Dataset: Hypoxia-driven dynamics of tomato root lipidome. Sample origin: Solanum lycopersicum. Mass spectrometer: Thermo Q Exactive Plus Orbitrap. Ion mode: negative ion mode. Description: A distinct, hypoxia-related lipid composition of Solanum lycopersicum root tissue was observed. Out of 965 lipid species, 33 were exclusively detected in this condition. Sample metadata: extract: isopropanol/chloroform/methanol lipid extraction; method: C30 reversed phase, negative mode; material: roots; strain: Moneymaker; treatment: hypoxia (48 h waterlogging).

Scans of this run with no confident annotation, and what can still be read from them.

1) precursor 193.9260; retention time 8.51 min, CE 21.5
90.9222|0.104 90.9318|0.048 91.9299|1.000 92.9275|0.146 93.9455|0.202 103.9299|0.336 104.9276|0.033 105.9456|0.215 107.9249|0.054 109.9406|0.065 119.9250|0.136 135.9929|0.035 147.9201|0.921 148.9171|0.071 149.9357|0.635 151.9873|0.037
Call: Reads as inorganic or metal-containing ion.

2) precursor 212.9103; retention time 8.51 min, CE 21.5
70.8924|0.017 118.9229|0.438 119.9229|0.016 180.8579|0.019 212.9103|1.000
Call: Reads as inorganic or metal-containing ion.

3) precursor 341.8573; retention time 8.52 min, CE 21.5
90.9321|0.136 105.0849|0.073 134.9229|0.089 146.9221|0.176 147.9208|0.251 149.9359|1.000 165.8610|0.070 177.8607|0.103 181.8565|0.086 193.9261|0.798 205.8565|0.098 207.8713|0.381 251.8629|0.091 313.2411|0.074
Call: Reads as inorganic or metal-containing ion.

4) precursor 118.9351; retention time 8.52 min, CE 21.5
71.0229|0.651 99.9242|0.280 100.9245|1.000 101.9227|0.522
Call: Reads as inorganic or metal-containing ion. This scan alone may not settle the call. The spectrum may be mixed.

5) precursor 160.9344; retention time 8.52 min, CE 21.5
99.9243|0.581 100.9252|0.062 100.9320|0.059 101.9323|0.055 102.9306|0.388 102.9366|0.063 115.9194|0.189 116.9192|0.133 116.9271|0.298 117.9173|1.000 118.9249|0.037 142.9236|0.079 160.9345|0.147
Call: Reads as inorganic or metal-containing ion. The spectrum may be mixed.

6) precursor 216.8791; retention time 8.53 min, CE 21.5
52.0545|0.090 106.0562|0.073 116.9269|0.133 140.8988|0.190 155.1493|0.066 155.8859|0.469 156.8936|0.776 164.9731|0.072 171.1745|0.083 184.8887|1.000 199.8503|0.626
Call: Reads as inorganic or metal-containing ion. The spectrum may be mixed.

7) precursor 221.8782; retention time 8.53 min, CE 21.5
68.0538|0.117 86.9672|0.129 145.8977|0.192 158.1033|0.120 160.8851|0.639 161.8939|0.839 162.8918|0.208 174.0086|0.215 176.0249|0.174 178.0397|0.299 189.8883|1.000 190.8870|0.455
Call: Reads as inorganic or metal-containing ion.

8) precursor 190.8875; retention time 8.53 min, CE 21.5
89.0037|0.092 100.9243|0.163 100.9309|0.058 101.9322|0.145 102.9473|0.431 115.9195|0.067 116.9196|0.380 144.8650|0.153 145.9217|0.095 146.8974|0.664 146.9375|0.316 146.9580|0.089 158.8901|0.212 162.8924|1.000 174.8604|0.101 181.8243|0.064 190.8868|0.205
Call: Reads as inorganic or metal-containing ion. The spectrum may be mixed.

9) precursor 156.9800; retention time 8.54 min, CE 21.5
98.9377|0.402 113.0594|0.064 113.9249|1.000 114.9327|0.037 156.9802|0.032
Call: Reads as inorganic or metal-containing ion.

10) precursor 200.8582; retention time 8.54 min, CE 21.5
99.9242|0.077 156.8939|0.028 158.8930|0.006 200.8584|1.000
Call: Reads as inorganic or metal-containing ion.

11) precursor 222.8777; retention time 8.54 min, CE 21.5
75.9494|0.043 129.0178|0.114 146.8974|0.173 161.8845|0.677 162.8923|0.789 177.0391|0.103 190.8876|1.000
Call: Reads as inorganic or metal-containing ion.

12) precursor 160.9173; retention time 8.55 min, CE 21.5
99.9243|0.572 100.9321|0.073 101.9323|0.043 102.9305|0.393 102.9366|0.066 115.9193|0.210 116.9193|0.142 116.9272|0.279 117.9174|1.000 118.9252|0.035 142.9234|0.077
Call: Reads as inorganic or metal-containing ion. The spectrum may be mixed.

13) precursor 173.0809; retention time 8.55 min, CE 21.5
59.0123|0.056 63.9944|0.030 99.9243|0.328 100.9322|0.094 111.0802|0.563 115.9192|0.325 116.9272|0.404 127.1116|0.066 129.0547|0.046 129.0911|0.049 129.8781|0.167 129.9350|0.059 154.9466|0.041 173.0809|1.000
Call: Reads as inorganic or metal-containing ion.

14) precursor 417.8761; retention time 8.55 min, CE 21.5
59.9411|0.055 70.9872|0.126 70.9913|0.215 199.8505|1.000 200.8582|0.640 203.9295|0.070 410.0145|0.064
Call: Reads as inorganic or metal-containing ion.

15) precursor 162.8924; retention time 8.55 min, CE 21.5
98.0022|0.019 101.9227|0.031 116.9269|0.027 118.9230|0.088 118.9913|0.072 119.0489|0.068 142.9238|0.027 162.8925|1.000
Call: Reads as inorganic or metal-containing ion. This scan alone may not settle the call.

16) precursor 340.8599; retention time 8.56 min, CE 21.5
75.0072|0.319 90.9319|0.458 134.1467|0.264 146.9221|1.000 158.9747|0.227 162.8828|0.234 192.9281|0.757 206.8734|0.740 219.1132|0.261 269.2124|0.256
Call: Reads as inorganic or metal-containing ion.

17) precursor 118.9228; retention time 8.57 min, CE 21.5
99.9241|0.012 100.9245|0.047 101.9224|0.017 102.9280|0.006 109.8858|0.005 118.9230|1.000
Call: Reads as inorganic or metal-containing ion.

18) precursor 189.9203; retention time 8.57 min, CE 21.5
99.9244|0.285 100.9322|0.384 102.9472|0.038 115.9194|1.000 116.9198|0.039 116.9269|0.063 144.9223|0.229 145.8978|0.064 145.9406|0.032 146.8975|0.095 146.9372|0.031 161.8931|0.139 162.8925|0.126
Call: Reads as inorganic or metal-containing ion.

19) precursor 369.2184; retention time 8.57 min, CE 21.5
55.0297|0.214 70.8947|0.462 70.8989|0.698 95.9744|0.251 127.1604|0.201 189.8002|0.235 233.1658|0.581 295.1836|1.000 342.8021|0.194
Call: Ion formula probably C22H29N2O3-. This scan alone may not settle the call. Some main peaks are unassigned, so the spectrum may be mixed.
